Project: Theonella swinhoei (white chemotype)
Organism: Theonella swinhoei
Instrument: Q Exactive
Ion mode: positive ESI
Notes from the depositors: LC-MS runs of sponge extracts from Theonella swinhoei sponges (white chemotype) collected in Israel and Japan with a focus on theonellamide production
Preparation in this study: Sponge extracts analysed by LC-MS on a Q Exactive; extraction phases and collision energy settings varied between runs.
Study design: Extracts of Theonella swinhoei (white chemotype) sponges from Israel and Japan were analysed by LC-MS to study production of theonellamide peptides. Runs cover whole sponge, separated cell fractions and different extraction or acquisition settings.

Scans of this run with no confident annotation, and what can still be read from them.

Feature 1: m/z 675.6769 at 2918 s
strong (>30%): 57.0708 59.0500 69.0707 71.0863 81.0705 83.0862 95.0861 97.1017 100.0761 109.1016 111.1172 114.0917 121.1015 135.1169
By mass alone: 135.1169 C10H15+, 121.1015 C9H13+, 114.0917 C6H12NO+, 111.1172 C8H15+, 109.1016 C8H13+, 100.0761 C5H10NO+, 97.1017 C7H13+, 95.0861 C7H11+, 83.0862 C6H11+, 81.0705 C6H9+, 71.0863 C5H11+, 69.0707 C5H9+, 59.0500 C3H7O+, 57.0708 C4H9+. Formula: undetermined. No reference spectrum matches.

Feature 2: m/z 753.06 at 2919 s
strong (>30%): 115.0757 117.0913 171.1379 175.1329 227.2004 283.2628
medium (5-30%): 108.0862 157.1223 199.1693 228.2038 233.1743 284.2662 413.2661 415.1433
By mass alone: 117.0913 C6H13O2+, 115.0757 C6H11O2+. Formula: undetermined. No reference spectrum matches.

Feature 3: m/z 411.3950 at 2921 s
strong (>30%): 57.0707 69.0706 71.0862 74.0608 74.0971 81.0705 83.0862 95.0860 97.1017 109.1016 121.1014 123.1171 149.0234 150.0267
By mass alone: 123.1171 C9H15+, 121.1014 C9H13+, 109.1016 C8H13+, 97.1017 C7H13+, 95.0860 C7H11+, 83.0862 C6H11+, 81.0705 C6H9+, 74.0971 C4H12N+, 74.0608 C3H8NO+, 71.0862 C5H11+, 69.0706 C5H9+, 57.0707 C4H9+. Formula: undetermined. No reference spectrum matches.

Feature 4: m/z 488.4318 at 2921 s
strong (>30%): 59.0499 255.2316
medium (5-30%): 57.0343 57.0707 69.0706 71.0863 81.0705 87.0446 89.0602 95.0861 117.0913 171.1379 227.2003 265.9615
By mass alone: 117.0913 C6H13O2+, 95.0861 C7H11+, 89.0602 C4H9O2+, 87.0446 C4H7O2+, 81.0705 C6H9+, 71.0863 C5H11+, 69.0706 C5H9+, 59.0499 C3H7O+, 57.0707 C4H9+, 57.0343 C3H5O+. Formula: undetermined. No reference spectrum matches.

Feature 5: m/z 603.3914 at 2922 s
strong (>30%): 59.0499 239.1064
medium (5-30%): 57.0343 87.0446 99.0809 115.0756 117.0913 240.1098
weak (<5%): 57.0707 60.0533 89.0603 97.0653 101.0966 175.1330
By mass alone: 117.0913 C6H13O2+, 115.0756 C6H11O2+, 99.0809 C6H11O+, 87.0446 C4H7O2+, 59.0499 C3H7O+, 57.0343 C3H5O+. Formula: undetermined. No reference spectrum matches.

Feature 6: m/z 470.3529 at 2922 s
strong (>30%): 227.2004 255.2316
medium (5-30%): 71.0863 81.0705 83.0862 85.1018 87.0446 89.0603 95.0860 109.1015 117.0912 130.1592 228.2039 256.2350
By mass alone: 130.1592 C8H20N+, 117.0912 C6H13O2+, 109.1015 C8H13+, 95.0860 C7H11+, 89.0603 C4H9O2+, 87.0446 C4H7O2+, 85.1018 C6H13+, 83.0862 C6H11+, 81.0705 C6H9+, 71.0863 C5H11+. Commonly read as 89.0603 (polyethylene glycol unit), though other structures fit. Formula: undetermined. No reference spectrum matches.

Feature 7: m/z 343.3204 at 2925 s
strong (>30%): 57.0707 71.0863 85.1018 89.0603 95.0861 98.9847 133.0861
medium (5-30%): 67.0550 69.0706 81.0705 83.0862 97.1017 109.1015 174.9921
By mass alone: 109.1015 C8H13+, 97.1017 C7H13+, 95.0861 C7H11+, 89.0603 C4H9O2+, 85.1018 C6H13+, 83.0862 C6H11+, 81.0705 C6H9+, 71.0863 C5H11+, 69.0706 C5H9+, 67.0550 C5H7+, 57.0707 C4H9+. Commonly read as 89.0603 (polyethylene glycol unit), though other structures fit. Formula: undetermined. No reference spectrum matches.

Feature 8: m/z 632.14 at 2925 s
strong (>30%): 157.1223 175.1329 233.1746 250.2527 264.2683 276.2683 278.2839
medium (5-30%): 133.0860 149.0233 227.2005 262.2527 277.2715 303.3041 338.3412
Formula: undetermined. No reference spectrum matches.
